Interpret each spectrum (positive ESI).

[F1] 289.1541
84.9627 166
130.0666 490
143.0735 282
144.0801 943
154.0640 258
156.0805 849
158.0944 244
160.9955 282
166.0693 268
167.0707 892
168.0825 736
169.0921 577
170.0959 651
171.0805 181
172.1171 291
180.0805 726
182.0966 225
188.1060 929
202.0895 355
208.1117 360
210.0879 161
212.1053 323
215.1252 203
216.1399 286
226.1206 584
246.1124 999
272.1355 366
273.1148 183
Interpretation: Candidate ion formulas, none certain: C16H21N2O3+ (score 0.58, explains 56%). If right, neutral C16H20N2O3, [M+H]+. Assuming C16H21N2O3+: fragments: 246.1124 C14H16NO3+, 216.1399 C14H18NO+, 208.1117 C15H14N+, 188.1060 C12H14NO+, 182.0966 C13H12N+, 180.0805 C13H10N+, 171.0805 C12H11O+, 170.0959 C12H12N+, 167.0707 C9H11O3+, 156.0805 C11H10N+, 144.0801 C10H10N+. Eluted at 10.6 min.

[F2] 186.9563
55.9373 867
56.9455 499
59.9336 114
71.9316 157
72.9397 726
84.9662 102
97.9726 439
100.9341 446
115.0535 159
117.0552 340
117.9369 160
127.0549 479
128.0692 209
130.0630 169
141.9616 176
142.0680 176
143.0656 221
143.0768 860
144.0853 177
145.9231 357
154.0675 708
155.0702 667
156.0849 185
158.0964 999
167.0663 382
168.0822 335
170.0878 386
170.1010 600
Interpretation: No confident match or formula. Eluted at 10.6 min.

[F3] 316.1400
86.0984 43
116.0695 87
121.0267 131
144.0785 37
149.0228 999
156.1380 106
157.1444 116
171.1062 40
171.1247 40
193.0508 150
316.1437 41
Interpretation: Best ion formula, uncertain: C15H18N5O3+. Eluted at 10.6 min.
Fragment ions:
- 121.0267 C5H3N3O+•
- 149.0228 C8H5O3+
- 316.1437 C15H18N5O3+ (precursor)

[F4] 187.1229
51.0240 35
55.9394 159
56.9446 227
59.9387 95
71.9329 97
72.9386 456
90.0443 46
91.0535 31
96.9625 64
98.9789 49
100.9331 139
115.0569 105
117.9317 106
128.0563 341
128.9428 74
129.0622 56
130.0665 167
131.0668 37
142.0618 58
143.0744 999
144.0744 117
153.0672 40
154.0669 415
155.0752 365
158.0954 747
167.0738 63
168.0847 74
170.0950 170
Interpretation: Best ion formula, uncertain: C12H15N2+. The call may need more than this one scan. Much of the strong signal is not assigned to this ion. Eluted at 10.6 min.

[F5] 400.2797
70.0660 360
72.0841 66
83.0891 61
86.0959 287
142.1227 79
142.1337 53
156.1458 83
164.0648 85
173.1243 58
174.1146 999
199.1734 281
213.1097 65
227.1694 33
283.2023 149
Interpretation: Candidate ion formulas, none certain: C20H38N3O5+ (score 0.14, explains 59%). By mass alone: 142.1337 C7H16N3+, 86.0959 C5H12N+, 70.0660 C4H8N+. Eluted at 10.8 min.

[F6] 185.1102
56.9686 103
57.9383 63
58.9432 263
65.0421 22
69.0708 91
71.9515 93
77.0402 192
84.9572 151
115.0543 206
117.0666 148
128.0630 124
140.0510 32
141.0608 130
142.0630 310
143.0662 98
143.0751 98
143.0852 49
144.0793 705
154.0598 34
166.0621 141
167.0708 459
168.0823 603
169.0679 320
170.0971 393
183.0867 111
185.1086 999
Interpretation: By mass alone: 168.0823 C12H10N+, 69.0708 C5H9+. Eluted at 10.6 min.

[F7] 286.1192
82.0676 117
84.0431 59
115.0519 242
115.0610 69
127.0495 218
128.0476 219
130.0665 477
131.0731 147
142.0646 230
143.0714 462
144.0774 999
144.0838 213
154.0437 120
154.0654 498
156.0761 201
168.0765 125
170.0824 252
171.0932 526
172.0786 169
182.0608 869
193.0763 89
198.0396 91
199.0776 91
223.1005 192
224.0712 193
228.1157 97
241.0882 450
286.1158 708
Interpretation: Candidate ion formulas, none certain: C13H21NO4P+ (score 0.35, explains 65%). By mass alone: 143.0714 C7H11O3+, 130.0665 C9H8N+. Eluted at 10.8 min.

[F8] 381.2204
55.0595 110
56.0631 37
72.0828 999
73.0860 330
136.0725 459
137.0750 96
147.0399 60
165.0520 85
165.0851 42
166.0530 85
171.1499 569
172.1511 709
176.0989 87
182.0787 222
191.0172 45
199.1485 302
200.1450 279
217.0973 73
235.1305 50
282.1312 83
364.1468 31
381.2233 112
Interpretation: Ion formula C19H30N3O5+; adduct and structure open. The selected precursor is its M+1 isotope peak. Eluted at 10.6 min.

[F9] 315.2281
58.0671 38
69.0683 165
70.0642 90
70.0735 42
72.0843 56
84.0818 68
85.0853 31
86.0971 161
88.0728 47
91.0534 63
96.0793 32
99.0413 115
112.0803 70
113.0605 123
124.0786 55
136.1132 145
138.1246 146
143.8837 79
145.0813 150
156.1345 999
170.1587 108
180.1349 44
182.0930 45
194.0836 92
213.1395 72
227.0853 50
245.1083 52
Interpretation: By mass alone: 136.1132 C9H14N+, 113.0605 C6H9O2+, 86.0971 C5H12N+, 84.0818 C5H10N+, 70.0642 C4H8N+. Eluted at 10.6 min.

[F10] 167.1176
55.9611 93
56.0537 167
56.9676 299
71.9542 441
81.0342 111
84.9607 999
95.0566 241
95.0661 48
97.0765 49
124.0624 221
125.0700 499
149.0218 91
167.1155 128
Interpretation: Likely formula C9H14N2O ([M+H]+, ion C9H15N2O+). Much of the strong signal is not assigned to this ion. Eluted at 10.6 min.

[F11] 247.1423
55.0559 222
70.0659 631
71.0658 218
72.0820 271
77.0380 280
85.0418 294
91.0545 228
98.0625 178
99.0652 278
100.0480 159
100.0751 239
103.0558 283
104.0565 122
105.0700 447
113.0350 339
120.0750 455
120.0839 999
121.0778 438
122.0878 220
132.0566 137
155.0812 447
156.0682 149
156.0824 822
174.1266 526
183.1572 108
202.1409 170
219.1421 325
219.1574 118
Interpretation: By mass alone: 105.0700 C8H9+, 91.0545 C7H7+, 72.0820 C4H10N+, 70.0659 C4H8N+. Eluted at 10.8 min.

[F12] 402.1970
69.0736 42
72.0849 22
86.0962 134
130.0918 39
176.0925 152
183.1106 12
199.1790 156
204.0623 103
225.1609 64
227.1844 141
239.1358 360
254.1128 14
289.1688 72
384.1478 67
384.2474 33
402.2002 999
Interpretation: Tentatively Val-Val-Tyr, CC(C)C(N)C(=O)NC(C(=O)NC(Cc1ccc(O)cc1)C(=O)O)C(C)C or a related isomer (C19H29N3O5, [M+Na]+). This ion alone may not settle the call. Eluted at 10.7 min.
Fragment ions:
- 86.0962 C5H12N+
- 176.0925 C7H14NO4+
- 239.1358 C10H20N2NaO3+
- 402.2002 C19H29N3NaO5+ (precursor)

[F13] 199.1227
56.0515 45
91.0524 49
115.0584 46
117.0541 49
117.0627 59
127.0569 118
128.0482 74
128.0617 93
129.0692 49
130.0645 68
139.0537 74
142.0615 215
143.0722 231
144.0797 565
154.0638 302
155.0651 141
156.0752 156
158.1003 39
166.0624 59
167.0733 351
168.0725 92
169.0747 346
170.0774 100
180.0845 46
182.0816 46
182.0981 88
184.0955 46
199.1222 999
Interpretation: Best ion formula, uncertain: C13H15N2+. This ion alone may not settle the call. Eluted at 10.8 min.

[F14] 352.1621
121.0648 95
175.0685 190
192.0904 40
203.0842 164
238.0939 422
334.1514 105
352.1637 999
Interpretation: Candidate ion formulas, none certain: C13H27N3O6P+ (score 0.64, explains 100%). If right, neutral C13H26N3O6P, [M+H]+. Assuming C13H27N3O6P+: assigned ions: 334.1514 C13H25N3O5P+, 238.0939 C7H17N3O4P+, 203.0842 C9H16O3P+, 121.0648 C8H9O+. Precursor loses H2O to 334.1514. Eluted at 10.7 min.

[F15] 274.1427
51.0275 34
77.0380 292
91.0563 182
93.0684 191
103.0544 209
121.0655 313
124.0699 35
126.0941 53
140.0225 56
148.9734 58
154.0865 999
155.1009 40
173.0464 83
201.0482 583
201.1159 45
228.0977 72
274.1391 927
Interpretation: By mass alone: 121.0655 C8H9O+, 103.0544 C8H7+. Eluted at 10.8 min.

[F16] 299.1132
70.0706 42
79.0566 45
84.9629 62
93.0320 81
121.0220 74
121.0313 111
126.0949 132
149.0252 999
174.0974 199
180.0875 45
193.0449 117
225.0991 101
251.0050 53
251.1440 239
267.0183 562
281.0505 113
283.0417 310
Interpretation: Best ion formula, uncertain: C15H15N4O3+. This ion alone may not settle the call. Much of the strong signal is not assigned to this ion. Eluted at 10.6 min.

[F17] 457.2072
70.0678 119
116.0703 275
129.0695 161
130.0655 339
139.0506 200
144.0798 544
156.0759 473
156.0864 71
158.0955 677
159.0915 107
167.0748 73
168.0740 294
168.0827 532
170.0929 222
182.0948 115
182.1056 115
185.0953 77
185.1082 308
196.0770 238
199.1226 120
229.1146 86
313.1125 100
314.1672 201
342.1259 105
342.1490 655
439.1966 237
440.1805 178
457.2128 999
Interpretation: Best ion formula, uncertain: C23H29N4O6+. Eluted at 10.6 min.
Fragment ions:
- 116.0703 C5H10NO2+
- 129.0695 C10H9+
- 130.0655 C9H8N+
- 139.0506 C6H7N2O2+
- 156.0759 C6H10N3O2+
- 159.0915 C10H11N2+
- 170.0929 C7H12N3O2+
- 182.0948 C10H14O3+•
- 182.1056 C9H14N2O2+•
- 185.1082 C12H13N2+
- 196.0770 C13H10NO+
- 199.1226 C13H15N2+
- 229.1146 C5H17N4O6+
- 313.1125 C12H17N4O6+
- 314.1672 C21H20N3+
- 342.1259 C21H16N3O2+
- 439.1966 C23H27N4O5+ (H2O lost)
- 440.1805 C23H26N3O6+ (NH3 lost)
- 457.2128 C23H29N4O6+ (precursor)

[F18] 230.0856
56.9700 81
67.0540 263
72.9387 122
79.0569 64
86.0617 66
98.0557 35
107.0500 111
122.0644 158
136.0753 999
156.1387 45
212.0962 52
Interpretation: Candidate ion formulas, none certain: C10H16NO3S+ (score 0.24, explains 54%). By mass alone: 107.0500 C7H7O+, 67.0540 C5H7+. Eluted at 10.6 min.

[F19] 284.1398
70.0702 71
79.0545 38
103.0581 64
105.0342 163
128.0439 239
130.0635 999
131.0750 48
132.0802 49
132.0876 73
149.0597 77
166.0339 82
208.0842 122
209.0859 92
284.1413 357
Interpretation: Likely formula C16H17N3O2 ([M+H]+, ion C16H18N3O2+). Much of the strong signal is not assigned to this ion. Eluted at 10.6 min.

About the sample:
Source given for the study: vinegar
Instrument: Agilent 5977B,  TripleTOF5600
Material: commercial vinegar
Data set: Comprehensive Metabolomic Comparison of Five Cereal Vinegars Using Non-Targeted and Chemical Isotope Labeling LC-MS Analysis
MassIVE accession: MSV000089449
